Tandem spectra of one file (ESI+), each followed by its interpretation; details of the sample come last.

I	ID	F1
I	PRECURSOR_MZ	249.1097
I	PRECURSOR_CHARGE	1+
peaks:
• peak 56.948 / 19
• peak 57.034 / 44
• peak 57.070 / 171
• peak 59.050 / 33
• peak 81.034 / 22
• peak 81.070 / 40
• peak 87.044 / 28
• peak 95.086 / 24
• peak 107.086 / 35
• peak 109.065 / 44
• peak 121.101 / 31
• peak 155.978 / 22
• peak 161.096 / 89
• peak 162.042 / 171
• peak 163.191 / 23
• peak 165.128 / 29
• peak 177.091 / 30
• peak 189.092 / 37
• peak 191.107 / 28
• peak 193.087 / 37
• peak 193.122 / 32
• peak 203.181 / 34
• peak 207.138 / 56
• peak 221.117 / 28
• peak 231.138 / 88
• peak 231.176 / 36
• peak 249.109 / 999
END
Ion formula probably C12H18NaO4+. (p = 0.66). RT 164 s.
Annotated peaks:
249.109 C12H18NaO4+ (precursor)
193.087 C11H13O3+
191.107 C12H15O2+
189.092 C12H13O2+
177.091 C11H13O2+
165.128 C11H17O+
161.096 C11H13O+
121.101 C9H13+
109.065 C7H9O+
107.086 C8H11+
95.086 C7H11+
87.044 C4H7O2+
81.070 C6H9+
81.034 C5H5O+
59.050 C3H7O+
57.070 C4H9+
57.034 C3H5O+
Ranked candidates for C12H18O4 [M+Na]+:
Dibutyl squarate, CCCCOc1c(OCCCC)c(=O)c1=O, p=0.26
none of these, p=0.74

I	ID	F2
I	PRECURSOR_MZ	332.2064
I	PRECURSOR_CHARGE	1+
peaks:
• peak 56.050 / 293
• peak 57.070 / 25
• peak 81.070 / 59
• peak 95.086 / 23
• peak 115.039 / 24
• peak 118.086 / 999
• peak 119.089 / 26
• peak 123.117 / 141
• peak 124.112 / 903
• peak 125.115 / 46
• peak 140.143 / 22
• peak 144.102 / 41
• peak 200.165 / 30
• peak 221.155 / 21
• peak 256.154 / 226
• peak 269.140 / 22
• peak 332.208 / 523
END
Ion C16H30NO6+, likely [M+H]+ of C16H29NO6; structure open. (p = 0.84). RT 163 s.
Annotated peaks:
332.208 C16H30NO6+ (precursor)
256.154 C13H22NO4+
144.102 C7H14NO2+
124.112 C8H14N+
123.117 C9H15+
118.086 C5H12NO2+
81.070 C6H9+
56.050 C3H6N+

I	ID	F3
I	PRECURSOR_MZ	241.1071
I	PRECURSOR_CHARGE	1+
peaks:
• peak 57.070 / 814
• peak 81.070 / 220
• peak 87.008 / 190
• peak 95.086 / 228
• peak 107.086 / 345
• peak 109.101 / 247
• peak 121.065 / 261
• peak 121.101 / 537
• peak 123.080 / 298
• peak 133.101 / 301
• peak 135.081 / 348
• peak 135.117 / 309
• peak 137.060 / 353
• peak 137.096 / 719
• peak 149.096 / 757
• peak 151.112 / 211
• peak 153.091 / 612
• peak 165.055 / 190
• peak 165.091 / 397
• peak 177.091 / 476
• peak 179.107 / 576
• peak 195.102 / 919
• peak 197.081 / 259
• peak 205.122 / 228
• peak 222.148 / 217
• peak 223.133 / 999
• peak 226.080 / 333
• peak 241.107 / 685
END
Ion C12H17O5+, likely [M+H]+ of C12H16O5; structure open. (p = 0.85). RT 164 s.
Annotated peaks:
241.107 C12H17O5+ (precursor)
197.081 C10H13O4+
195.102 C11H15O3+
179.107 C11H15O2+
177.091 C11H13O2+
165.091 C10H13O2+
165.055 C9H9O3+
153.091 C9H13O2+
151.112 C10H15O+
149.096 C10H13O+
137.096 C9H13O+
137.060 C8H9O2+
135.117 C10H15+
135.081 C9H11O+
133.101 C10H13+
123.080 C8H11O+
121.101 C9H13+
121.065 C8H9O+
109.101 C8H13+
107.086 C8H11+
95.086 C7H11+
87.008 C3H3O3+
81.070 C6H9+
57.070 C4H9+
Ranked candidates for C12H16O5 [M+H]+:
CMPF, CCCc1oc(CCC(=O)O)c(C(=O)O)c1C, p=0.12
none of these, p=0.88

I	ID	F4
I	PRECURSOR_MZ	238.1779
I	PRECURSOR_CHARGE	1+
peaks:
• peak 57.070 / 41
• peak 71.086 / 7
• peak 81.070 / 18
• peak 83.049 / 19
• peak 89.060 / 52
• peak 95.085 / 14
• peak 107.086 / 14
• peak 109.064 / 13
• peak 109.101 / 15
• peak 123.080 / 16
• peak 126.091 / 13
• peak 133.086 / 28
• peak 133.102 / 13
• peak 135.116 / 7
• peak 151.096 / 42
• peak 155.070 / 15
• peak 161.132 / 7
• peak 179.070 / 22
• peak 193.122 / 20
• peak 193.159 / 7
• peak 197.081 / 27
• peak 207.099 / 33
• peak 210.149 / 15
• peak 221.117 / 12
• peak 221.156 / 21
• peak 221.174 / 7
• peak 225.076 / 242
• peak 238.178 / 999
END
Composition C12H25NNaO2+; not identified further. This ion alone may not settle the call. RT 170 s.

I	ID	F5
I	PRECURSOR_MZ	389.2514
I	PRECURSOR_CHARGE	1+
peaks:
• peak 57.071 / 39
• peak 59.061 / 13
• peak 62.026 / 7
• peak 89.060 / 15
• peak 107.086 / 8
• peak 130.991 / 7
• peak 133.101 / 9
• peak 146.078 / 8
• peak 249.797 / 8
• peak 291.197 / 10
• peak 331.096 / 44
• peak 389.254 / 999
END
By mass alone: 133.101 C10H13+, 107.086 C8H11+, 89.060 C4H9O2+, 59.061 C2H7N2+, 57.071 C4H9+. RT 166 s.

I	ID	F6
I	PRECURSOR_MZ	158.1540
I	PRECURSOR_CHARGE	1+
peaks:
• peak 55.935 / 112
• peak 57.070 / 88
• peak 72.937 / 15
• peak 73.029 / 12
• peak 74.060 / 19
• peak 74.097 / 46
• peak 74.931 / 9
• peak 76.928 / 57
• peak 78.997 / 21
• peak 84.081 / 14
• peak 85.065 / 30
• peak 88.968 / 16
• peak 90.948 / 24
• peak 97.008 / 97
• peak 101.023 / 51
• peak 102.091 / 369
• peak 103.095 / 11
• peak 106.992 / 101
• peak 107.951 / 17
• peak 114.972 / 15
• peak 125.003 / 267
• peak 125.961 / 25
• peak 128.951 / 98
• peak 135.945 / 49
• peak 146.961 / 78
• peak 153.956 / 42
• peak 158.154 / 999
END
Ion C9H20NO+, likely [M+H]+ of C9H19NO; structure open. RT 169 s.

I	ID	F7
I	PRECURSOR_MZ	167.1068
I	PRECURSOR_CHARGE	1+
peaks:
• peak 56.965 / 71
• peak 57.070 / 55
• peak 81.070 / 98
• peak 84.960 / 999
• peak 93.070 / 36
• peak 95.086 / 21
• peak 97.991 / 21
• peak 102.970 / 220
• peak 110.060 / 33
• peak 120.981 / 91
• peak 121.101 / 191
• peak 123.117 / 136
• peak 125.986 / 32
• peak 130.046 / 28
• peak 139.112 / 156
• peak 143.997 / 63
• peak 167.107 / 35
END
Composition C10H15O2+; not identified further. Some main peaks are unassigned, so the spectrum may be mixed. RT 166 s.

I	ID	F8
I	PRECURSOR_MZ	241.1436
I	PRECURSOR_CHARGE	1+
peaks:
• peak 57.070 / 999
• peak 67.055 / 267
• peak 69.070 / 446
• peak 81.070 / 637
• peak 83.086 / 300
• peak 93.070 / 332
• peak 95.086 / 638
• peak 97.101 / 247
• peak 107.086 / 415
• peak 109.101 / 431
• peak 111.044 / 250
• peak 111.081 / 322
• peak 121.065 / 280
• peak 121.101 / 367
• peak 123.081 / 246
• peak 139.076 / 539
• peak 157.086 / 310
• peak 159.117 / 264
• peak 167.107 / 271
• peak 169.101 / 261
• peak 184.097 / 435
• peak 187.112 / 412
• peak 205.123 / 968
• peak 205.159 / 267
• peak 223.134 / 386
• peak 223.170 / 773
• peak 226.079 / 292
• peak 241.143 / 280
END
Ion C13H21O4+, likely [M+H]+ of C13H20O4; structure open. (p = 0.84). RT 168 s.
Annotated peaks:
241.143 C13H21O4+ (precursor)
223.134 C13H19O3+
205.123 C13H17O2+
187.112 C13H15O+
169.101 C13H13+
167.107 C10H15O2+
159.117 C12H15+
157.086 C8H13O3+
139.076 C8H11O2+
123.081 C8H11O+
121.101 C9H13+
121.065 C8H9O+
111.081 C7H11O+
111.044 C6H7O2+
109.101 C8H13+
107.086 C8H11+
97.101 C7H13+
95.086 C7H11+
93.070 C7H9+
83.086 C6H11+
81.070 C6H9+
69.070 C5H9+
67.055 C5H7+
57.070 C4H9+

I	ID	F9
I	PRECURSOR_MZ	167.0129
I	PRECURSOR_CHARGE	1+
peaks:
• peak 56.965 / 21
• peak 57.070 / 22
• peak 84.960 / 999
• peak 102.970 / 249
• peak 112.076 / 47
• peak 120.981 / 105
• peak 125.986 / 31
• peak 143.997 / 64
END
Reads as inorganic or metal-containing ion. (p = 0.80). RT 173 s.

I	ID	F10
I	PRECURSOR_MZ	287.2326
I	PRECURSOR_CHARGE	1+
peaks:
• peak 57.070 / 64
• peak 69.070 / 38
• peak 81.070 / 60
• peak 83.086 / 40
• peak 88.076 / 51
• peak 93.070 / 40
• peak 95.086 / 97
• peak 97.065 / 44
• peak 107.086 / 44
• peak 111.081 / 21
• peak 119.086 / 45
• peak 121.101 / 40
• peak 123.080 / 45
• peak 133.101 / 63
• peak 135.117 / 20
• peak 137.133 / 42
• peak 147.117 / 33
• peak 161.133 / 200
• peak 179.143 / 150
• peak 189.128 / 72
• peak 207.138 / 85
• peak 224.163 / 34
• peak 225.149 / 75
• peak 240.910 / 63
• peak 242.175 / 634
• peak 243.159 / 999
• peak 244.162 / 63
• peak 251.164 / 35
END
Losses from the precursor: C2H7N to 242.175. By mass alone: 95.086 C7H11+, 88.076 C4H10NO+, 81.070 C6H9+, 57.070 C4H9+. RT 163 s.

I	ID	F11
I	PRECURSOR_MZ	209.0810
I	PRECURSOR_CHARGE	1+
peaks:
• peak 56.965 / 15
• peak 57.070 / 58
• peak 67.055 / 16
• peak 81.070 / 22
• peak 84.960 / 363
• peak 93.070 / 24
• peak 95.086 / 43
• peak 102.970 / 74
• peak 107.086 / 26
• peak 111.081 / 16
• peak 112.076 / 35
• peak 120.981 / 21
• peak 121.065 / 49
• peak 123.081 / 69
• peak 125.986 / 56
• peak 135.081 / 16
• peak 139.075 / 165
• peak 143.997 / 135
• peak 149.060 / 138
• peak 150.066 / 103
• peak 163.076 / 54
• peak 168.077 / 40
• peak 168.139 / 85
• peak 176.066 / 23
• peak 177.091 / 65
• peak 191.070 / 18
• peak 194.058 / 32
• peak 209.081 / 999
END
Composition C11H13O4+; not identified further. RT 171 s.

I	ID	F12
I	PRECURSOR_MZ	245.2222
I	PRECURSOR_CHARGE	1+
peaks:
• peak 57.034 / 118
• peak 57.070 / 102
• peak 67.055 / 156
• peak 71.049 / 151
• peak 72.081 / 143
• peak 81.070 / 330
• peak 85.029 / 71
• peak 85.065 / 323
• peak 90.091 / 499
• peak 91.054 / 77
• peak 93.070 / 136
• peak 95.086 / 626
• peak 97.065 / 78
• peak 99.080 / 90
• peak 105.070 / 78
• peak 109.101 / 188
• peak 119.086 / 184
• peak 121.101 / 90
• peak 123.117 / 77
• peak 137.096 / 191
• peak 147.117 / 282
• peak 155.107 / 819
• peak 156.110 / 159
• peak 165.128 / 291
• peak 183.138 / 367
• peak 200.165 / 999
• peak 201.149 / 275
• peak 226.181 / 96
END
Ion formula probably C13H29N2O2+. This ion alone may not settle the call. (p = 0.86). RT 164 s.
Annotated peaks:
200.165 C11H22NO2+
123.117 C9H15+
121.101 C9H13+
119.086 C9H11+
109.101 C8H13+
105.070 C8H9+
99.080 C6H11O+
97.065 C6H9O+
95.086 C7H11+
93.070 C7H9+
91.054 C7H7+
90.091 C4H12NO+
85.065 C5H9O+
85.029 C4H5O2+
81.070 C6H9+
72.081 C4H10N+
71.049 C4H7O+
67.055 C5H7+
57.070 C4H9+
57.034 C3H5O+

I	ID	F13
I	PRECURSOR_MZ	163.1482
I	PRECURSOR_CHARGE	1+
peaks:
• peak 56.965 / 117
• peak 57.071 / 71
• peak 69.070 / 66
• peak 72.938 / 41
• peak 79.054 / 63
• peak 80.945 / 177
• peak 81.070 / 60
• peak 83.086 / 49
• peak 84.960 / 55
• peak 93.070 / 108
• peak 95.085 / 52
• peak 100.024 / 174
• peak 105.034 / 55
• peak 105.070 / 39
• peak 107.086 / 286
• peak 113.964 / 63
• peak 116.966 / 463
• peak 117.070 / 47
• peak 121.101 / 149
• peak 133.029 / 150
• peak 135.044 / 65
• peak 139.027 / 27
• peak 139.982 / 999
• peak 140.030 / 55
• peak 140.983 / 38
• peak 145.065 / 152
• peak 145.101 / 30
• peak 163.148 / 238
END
Composition C12H19+; not identified further. A better scan would help confirm this. RT 171 s.

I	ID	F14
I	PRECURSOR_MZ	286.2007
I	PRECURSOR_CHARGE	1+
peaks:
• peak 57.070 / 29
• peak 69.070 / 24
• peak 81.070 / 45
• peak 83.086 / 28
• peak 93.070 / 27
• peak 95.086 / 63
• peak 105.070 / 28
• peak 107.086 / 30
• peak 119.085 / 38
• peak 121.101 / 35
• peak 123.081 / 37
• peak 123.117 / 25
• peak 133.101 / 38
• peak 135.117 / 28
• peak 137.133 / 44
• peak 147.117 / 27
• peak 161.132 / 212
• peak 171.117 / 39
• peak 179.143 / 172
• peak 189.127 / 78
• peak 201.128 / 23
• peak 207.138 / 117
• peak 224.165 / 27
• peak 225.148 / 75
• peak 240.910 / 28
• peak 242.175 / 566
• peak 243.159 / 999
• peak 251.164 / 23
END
Ion formula probably C15H28NO4+. (p = 0.72). RT 162 s.
Annotated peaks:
243.159 C13H23O4+
242.175 C13H24NO3+
225.148 C13H21O3+
207.138 C13H19O2+
189.127 C13H17O+
179.143 C12H19O+
161.132 C12H17+
137.133 C10H17+
95.086 C7H11+
81.070 C6H9+

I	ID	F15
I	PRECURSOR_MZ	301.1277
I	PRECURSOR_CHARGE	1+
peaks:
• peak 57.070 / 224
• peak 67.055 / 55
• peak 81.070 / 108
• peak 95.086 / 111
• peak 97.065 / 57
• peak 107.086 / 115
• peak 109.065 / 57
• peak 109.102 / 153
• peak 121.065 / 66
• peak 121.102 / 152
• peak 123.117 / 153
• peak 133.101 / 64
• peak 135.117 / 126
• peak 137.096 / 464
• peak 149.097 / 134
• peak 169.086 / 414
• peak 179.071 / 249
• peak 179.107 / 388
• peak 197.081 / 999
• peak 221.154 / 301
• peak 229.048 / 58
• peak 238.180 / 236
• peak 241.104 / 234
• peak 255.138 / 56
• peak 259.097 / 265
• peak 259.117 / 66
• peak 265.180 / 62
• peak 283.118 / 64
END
Ion C14H21O7+, likely [M+H]+ of C14H20O7; structure open. (p = 0.86). RT 165 s.
Annotated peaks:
283.118 C14H19O6+
259.117 C12H19O6+
197.081 C10H13O4+
179.107 C11H15O2+
179.071 C10H11O3+
169.086 C9H13O3+
149.097 C10H13O+
137.096 C9H13O+
135.117 C10H15+
133.101 C10H13+
123.117 C9H15+
121.102 C9H13+
121.065 C8H9O+
109.102 C8H13+
109.065 C7H9O+
107.086 C8H11+
97.065 C6H9O+
95.086 C7H11+
81.070 C6H9+
67.055 C5H7+
57.070 C4H9+

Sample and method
Source given for the study: environmental samples
Acquired on: Q Exactive
Preparation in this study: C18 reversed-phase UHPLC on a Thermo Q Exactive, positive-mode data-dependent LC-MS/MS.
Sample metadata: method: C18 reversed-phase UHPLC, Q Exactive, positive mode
Project: EMP 500 Metabolomics
Accession: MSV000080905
